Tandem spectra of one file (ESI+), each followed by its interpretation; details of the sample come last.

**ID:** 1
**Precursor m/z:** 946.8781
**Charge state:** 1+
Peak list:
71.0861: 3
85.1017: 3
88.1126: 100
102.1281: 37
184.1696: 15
Tentative composition C60H116NO6+. It comes off at 1824 s. CE 30.

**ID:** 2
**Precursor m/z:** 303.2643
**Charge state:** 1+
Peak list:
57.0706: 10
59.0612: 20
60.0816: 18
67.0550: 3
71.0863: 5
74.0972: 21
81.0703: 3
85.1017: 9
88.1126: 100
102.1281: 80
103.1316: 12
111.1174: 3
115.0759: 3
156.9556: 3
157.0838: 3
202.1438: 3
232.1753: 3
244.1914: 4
Low-mass fragments fit 102.1281 C6H16N+, 88.1126 C5H14N+, 74.0972 C4H12N+. Tentative formulas, best first: C16H35N2O3+, score 0.48. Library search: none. It comes off at 1824 s. CE 30.

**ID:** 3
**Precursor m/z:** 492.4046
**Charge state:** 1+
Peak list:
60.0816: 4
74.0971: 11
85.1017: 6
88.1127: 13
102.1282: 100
Tentative composition C30H54NO4+. It comes off at 1826 s. CE 30.

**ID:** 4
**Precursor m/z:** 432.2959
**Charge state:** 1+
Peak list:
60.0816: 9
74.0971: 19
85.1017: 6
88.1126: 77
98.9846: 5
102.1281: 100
Tentative composition C22H42NO7+. It comes off at 1826 s. CE 30.

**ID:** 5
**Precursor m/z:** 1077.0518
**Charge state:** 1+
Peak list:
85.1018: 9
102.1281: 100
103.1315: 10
Tentative composition C69H138NO6+. Class: Glycerolipids. It comes off at 1828 s. CE 30.

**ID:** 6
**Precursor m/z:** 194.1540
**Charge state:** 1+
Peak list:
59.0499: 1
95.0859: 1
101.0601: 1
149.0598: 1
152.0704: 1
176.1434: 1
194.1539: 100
Precursor loses H2O to 176.1434. Composition C12H20NO+; not identified further. It comes off at 1828 s. CE 30.

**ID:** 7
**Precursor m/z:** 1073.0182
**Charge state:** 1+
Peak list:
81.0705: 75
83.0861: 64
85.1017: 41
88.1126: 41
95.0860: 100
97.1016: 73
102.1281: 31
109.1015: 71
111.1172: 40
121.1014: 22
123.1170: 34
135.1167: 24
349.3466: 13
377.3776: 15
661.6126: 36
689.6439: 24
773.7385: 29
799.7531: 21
Low-mass fragments fit 97.1016 C7H13+, 95.0860 C7H11+, 81.0705 C6H9+. No confident formula. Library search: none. It comes off at 1829 s. CE 30.

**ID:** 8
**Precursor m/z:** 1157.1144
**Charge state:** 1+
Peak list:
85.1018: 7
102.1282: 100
Tentative composition C75H146NO6+. It comes off at 1829 s. CE 30.

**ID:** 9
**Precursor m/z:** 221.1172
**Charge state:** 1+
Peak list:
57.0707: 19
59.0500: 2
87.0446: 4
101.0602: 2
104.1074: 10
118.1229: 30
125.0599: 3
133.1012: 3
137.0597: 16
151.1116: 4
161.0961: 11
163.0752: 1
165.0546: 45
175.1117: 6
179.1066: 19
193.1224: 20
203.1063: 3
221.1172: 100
Precursor loses CO to 193.1224, C2H2O to 179.1066, C4H8 to 165.0546, C2H4O2 to 161.0961. Likely formula C13H16O3 ([M+H]+, ion C13H17O3+). It comes off at 1829 s. CE 30.

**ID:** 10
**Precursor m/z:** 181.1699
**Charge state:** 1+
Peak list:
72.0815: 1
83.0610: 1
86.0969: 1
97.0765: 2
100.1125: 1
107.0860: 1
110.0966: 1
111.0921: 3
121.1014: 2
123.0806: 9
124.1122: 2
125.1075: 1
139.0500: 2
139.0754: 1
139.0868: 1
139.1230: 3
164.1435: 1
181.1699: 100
Precursor loses NH3 to 164.1435, C3H6 to 139.1230, C4H8 to 125.1075. Tentative composition C11H21N2+. The call may need more than this one scan. It comes off at 1831 s. CE 30.

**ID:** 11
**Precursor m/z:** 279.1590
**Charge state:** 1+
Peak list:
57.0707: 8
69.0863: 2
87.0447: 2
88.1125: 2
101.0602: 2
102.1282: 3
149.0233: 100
Likely formula C16H22O4 ([M+H]+, ion C16H23O4+). Class: Benzene and substituted derivatives. It comes off at 1831 s. CE 30.
Possible structures for C16H22O4 [M+H]+ (probability): Dibutyl phthalate, CCCCOC(=O)c1ccccc1C(=O)OCCCC (30%); Diisobutyl phthalate, CC(C)COC(=O)c1ccccc1C(=O)OCC(C)C (11%); not listed (59%)

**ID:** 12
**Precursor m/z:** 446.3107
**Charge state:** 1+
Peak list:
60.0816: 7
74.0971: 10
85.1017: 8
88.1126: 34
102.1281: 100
Low-mass fragments fit 102.1281 C6H16N+, 88.1126 C5H14N+, 74.0971 C4H12N+. Tentative formulas, best first: C23H44NO7+, score 0.85. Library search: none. It comes off at 1831 s. CE 30.

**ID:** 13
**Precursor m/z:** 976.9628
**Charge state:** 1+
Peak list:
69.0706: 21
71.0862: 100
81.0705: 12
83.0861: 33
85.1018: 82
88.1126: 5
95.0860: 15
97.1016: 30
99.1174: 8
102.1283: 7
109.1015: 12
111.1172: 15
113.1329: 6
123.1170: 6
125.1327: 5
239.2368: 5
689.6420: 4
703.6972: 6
Low-mass fragments fit 85.1018 C6H13+, 83.0861 C6H11+, 71.0862 C5H11+. No confident formula. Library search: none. It comes off at 1833 s. CE 30.

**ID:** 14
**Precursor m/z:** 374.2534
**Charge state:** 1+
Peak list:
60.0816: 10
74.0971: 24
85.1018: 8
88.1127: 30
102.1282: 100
Tentative composition C19H36NO6+. It comes off at 1834 s. CE 30.

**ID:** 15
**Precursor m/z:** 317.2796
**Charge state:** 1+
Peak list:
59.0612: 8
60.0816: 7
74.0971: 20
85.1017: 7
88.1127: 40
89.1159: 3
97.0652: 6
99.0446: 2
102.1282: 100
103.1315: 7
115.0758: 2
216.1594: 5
Low-mass fragments fit 102.1282 C6H16N+, 88.1127 C5H14N+, 74.0971 C4H12N+. Tentative formulas, best first: C17H37N2O3+, score 0.67. Top candidate: [M+H]+ of C17H36N2O3. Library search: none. It comes off at 1834 s. CE 30.

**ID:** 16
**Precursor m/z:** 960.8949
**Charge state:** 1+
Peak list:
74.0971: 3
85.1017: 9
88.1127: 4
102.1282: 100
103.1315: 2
Tentative composition C61H118NO6+. It comes off at 1836 s. CE 30.

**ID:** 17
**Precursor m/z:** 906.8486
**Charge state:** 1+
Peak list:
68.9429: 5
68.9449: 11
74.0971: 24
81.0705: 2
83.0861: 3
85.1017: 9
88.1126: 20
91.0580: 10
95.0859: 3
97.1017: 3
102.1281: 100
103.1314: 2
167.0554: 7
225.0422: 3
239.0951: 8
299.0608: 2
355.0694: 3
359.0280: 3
Tentative composition C57H112NO6+. It comes off at 1837 s. CE 30.

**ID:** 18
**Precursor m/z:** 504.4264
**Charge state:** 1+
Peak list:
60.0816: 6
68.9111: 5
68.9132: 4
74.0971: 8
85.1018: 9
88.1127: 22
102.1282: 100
Low-mass fragments fit 102.1282 C6H16N+, 88.1127 C5H14N+, 85.1018 C6H13+. Tentative formulas, best first: C28H58NO6+, score 0.85. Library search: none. It comes off at 1837 s. CE 30.

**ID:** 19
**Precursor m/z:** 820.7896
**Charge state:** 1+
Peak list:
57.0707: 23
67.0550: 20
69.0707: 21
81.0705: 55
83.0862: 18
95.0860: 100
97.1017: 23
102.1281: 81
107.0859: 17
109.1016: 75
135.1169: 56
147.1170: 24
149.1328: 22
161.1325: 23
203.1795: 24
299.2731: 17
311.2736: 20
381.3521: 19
Low-mass fragments fit 109.1016 C8H13+, 102.1281 C6H16N+, 95.0860 C7H11+. No confident formula. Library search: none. It comes off at 1839 s. CE 30.

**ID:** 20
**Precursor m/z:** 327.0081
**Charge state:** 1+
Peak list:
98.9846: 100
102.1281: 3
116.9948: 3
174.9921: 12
Tentative composition C9H19Cl3O4P+. It comes off at 1839 s. CE 30.

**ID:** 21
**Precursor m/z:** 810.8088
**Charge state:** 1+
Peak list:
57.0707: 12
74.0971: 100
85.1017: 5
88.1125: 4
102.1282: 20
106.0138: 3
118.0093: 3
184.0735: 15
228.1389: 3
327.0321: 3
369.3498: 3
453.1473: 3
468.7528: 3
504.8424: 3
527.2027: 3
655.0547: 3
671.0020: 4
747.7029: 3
Low-mass fragments fit 102.1282 C6H16N+, 74.0971 C4H12N+, 57.0707 C4H9+. No confident formula. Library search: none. It comes off at 1839 s. CE 30.

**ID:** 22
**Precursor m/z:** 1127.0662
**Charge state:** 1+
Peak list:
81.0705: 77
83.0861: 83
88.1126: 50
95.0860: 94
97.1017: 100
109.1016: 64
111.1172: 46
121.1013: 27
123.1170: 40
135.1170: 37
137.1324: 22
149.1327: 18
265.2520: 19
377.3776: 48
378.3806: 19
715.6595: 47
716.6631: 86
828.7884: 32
Low-mass fragments fit 97.1017 C7H13+, 95.0860 C7H11+, 83.0861 C6H11+. No confident formula. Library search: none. It comes off at 1840 s. CE 30.

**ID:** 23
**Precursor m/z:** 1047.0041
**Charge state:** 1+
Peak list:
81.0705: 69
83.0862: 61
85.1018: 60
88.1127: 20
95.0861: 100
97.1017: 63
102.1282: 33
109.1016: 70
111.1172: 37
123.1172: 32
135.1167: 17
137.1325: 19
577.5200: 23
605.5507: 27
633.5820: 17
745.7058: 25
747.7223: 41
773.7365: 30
Tentative composition C67H132NO6+. It comes off at 1841 s. CE 30.

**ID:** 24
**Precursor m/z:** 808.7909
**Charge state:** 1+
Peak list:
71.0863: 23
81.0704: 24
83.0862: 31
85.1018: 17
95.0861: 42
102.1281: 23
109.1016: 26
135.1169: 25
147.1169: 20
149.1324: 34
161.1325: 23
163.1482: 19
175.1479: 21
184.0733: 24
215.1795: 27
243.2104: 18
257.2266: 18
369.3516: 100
Tentative composition C55H102NO2+. It comes off at 1841 s. CE 30.

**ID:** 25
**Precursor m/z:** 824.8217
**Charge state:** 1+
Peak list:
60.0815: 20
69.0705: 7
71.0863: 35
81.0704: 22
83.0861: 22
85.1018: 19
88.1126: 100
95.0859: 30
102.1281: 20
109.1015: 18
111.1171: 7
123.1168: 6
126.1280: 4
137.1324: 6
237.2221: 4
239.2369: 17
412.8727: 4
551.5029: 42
Low-mass fragments fit 95.0859 C7H11+, 88.1126 C5H14N+, 71.0863 C5H11+. No confident formula. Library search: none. It comes off at 1842 s. CE 30.

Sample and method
Organism: Homo sapiens
Acquired on: Thermo Q Exactive Orbitrap
Material: pancreatic cancer cells
Strain: MiaPaCa-2
Extract: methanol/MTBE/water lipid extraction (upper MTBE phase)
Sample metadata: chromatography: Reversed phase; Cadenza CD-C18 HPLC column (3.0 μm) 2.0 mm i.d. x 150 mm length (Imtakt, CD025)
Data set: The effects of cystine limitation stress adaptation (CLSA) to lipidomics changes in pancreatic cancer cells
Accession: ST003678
